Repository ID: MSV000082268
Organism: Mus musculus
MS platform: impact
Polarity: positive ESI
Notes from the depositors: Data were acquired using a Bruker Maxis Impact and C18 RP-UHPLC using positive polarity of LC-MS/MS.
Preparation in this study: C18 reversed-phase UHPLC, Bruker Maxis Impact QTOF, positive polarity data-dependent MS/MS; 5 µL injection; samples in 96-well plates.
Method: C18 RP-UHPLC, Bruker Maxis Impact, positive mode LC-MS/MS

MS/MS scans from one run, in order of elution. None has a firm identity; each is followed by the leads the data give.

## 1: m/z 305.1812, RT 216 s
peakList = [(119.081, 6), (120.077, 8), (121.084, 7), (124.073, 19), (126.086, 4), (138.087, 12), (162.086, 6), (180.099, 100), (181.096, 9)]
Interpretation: Small ions: 121.084 C5H13O3+. Formula candidates: C12H25N4O5+ (94% of fragment height).

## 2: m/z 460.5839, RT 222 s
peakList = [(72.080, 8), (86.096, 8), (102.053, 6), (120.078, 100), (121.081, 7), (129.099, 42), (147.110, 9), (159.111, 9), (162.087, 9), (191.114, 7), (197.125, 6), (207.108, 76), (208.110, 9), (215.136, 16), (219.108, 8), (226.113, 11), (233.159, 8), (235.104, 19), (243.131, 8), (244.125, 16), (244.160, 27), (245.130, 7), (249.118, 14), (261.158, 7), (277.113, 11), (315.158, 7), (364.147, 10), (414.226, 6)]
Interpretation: Small ions: 102.053 C4H8NO2+, 86.096 C5H12N+, 72.080 C4H10N+.

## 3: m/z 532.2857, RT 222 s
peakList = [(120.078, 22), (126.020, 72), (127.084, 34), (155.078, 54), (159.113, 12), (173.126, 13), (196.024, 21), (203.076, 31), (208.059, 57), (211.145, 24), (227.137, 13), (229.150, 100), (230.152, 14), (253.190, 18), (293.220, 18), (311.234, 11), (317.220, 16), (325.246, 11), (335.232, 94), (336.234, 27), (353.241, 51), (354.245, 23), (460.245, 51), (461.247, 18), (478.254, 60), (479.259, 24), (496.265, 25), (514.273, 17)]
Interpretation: Mass differences fit H2O to 514.273, 2 H2O to 496.265, 3 H2O to 478.254. Ion C26H46NO8S+, likely [M+H]+ of C26H45NO8S; structure open. Class: Steroids and steroid derivatives. This scan alone may not settle the call.

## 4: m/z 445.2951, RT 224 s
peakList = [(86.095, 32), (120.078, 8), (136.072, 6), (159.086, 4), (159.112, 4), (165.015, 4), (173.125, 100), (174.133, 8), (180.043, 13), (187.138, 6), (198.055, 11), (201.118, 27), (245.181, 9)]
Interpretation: Fragment formulas: 198.055 C12H8NO2+, 165.015 C3H5N2O6+, 159.112 C7H15N2O2+, 86.095 C5H12N+. Ion C21H41N4O6+, likely [M+H]+ of C21H40N4O6; structure open.

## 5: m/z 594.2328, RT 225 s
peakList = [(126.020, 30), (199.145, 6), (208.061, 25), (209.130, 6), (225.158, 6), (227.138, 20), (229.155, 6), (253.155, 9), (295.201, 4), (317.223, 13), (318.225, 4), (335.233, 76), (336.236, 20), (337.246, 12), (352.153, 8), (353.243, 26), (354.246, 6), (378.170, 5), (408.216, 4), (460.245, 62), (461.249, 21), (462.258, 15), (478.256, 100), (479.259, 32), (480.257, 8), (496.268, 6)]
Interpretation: Tentative composition C26H44NO10S2+. This scan alone may not settle the call.

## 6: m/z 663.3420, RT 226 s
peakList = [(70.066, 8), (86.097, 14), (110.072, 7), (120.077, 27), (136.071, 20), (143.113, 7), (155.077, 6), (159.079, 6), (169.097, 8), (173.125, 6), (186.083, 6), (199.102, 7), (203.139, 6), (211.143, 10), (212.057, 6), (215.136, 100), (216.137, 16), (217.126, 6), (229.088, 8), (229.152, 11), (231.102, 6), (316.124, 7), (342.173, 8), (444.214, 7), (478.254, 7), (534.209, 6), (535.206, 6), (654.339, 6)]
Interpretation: Small ions: 86.097 C5H12N+, 70.066 C4H8N+.

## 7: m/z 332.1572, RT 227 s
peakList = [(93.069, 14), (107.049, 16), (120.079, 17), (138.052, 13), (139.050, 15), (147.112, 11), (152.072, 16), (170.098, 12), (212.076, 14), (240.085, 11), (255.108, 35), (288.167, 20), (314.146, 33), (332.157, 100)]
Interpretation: Mass differences fit H2O to 314.146, CO2 to 288.167. Tentative composition C17H22N3O4+. This scan alone may not settle the call.

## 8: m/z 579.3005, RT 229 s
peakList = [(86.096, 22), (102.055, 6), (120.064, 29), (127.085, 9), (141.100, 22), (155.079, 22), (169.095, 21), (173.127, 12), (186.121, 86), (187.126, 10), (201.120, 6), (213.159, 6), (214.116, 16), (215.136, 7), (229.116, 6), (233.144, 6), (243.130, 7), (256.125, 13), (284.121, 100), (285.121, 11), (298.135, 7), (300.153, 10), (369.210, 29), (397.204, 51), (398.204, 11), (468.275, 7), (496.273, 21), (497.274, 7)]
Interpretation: Small ions: 120.064 C4H10NO3+, 102.055 C4H8NO2+, 86.096 C5H12N+.

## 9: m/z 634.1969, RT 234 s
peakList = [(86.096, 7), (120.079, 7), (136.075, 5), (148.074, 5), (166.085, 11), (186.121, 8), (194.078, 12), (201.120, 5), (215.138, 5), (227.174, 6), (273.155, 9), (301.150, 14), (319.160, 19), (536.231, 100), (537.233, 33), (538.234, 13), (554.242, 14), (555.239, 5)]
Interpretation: Mass differences fit SO3 to 554.242. Small ions: 86.096 C5H12N+.

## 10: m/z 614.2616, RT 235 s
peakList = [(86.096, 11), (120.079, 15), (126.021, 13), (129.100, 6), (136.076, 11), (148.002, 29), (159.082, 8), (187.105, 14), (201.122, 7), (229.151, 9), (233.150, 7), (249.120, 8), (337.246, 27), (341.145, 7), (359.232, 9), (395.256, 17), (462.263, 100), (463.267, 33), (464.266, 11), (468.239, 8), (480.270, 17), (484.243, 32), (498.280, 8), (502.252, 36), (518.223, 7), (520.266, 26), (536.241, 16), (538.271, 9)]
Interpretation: Tentative composition C26H48NO11S2+. Another ion of the same compound would help confirm this.

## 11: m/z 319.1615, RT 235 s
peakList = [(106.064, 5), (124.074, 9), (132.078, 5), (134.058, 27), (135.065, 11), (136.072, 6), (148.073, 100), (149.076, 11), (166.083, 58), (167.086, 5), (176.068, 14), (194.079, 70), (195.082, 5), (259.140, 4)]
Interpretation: Ion C17H23N2O4+, likely [M+H]+ of C17H22N2O4; structure open.

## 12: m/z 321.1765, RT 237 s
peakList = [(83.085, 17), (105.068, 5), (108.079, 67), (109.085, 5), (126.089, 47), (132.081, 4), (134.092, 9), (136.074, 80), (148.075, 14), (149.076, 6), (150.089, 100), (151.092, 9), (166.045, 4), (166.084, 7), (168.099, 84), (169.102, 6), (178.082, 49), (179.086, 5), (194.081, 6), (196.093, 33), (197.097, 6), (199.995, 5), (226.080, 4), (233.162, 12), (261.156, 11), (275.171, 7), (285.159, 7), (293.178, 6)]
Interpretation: Mass differences fit C2H4O2 to 261.156. Assigned ions: 136.074 C8H10NO+, 108.079 C7H10N+, 83.085 C6H11+. Ion C17H25N2O4+, likely [M+H]+ of C17H24N2O4; structure open.

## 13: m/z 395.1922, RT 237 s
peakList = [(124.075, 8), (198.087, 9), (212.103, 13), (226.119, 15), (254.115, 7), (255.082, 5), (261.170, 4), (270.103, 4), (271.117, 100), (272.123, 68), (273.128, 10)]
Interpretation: Peaks explained: 254.115 C16H16NO2+, 124.075 C7H10NO+. Tentative composition C23H27N2O4+.

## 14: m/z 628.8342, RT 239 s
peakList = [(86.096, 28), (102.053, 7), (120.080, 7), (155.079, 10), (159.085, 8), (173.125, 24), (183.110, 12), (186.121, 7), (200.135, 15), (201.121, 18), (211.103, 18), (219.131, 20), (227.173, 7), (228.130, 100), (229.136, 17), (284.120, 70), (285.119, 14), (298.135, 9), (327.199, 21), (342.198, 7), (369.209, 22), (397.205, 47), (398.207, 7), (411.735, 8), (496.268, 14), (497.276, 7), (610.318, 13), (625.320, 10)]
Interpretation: Small ions: 102.053 C4H8NO2+, 86.096 C5H12N+.

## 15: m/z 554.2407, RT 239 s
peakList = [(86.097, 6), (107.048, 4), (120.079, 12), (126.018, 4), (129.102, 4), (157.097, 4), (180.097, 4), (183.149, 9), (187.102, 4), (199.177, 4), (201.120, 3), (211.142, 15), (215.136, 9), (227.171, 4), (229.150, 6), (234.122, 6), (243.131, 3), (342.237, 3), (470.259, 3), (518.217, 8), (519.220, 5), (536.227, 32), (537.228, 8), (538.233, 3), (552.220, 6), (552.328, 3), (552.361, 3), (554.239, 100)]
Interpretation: Mass differences fit H2O to 536.227, 2 H2O to 518.217. Small ions: 86.097 C5H12N+.

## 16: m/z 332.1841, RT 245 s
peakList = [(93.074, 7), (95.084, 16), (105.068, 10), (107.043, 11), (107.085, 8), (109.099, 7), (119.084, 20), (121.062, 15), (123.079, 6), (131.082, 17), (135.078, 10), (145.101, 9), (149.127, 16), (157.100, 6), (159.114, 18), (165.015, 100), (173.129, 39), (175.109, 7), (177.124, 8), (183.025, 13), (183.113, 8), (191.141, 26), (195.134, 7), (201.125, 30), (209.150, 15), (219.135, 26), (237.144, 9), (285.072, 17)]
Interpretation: Tentative composition C16H30NO4S+. This scan alone may not settle the call. Much of the strong signal is not assigned to this ion.

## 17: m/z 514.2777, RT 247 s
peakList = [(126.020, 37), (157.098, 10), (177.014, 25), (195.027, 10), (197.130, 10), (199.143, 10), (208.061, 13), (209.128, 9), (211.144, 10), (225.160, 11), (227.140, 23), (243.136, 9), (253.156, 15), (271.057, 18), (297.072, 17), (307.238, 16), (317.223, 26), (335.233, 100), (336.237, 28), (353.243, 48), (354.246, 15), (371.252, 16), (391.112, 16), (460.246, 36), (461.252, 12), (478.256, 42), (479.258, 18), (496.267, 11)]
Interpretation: Mass differences fit H2O to 496.267, 2 H2O to 478.256, 3 H2O to 460.246. Fragments: 478.256 C26H40NO5S+, 353.243 C24H33O2+, 335.233 C24H31O+, 126.020 C2H8NO3S+. [M+H]+ of C26H43NO7S; best candidate, uncertain: 7-oxo-taurodeoxycholate, CC(CCC(=O)NCCS(=O)(=O)O)C1CCC2C3C(=O)CC4CC(O)CCC4(C)C3CC(O)C12C. Class: Steroids and steroid derivatives.
Ranked candidates for C26H43NO7S [M+H]+: 7-oxo-taurodeoxycholate, CC(CCC(=O)NCCS(=O)(=O)O)C1CCC2C3C(=O)CC4CC(O)CCC4(C)C3CC(O)C12C, p=69% | not listed, p=31%

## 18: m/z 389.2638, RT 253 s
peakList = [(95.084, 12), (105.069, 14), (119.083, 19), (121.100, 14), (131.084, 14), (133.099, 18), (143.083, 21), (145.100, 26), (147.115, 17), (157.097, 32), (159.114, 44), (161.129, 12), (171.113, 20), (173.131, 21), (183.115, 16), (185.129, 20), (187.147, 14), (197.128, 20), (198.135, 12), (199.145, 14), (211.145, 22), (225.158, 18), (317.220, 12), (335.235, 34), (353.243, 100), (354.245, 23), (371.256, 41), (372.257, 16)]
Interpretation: Mass differences fit H2O to 371.256, 2 H2O to 353.243, 3 H2O to 335.235. Likely CC(CCC(=O)O)C1CCC2C3C(O)C(O)C4CC(O)CCC4(C)C3CC(O)C12C or a close isomer (C24H40O6, [M+H-2H2O]+). Class: Steroids and steroid derivatives.
Ranked candidates: 3beta,7alpha,12alpha-Trihydroxychol-5-en-24-oic Acid, CC(CCC(=O)O)C1CCC2C3C(O)C=C4CC(O)CCC4(C)C3CC(O)C12C as [M+H-H2O]+, p=11% | CC(CCC(=O)O)C1CCC2C3C(O)C(O)C4CC(O)CCC4(C)C3CC(O)C12C as [M+H-2H2O]+, p=5% | CC(CCC(=O)O)C1CCC2C3C(=O)C(O)C4CC(O)CCC4(C)C3CCC12C as [M+H-H2O]+, p=4% | not listed, p=80%

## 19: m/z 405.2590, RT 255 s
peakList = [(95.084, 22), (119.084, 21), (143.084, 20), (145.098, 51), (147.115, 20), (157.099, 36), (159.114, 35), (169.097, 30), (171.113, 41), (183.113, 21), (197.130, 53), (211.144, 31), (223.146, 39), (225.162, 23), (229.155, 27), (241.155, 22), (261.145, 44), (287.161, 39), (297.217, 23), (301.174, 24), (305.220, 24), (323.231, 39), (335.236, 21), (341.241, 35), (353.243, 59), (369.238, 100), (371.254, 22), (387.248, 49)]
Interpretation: Mass differences fit H2O to 387.248, 2 H2O to 369.238, CH2O2 + H2O to 341.241. The ion is C24H37O5+. Class: Steroids and steroid derivatives. This scan alone may not settle the call.
Ranked candidates for C24H38O6 [M+H-H2O]+: CC(CC(O)C(=O)O)C1CCC2C3C(=O)CC4CC(O)CCC4(C)C3CC(O)C12C (in silico), p=10% | not listed, p=90%
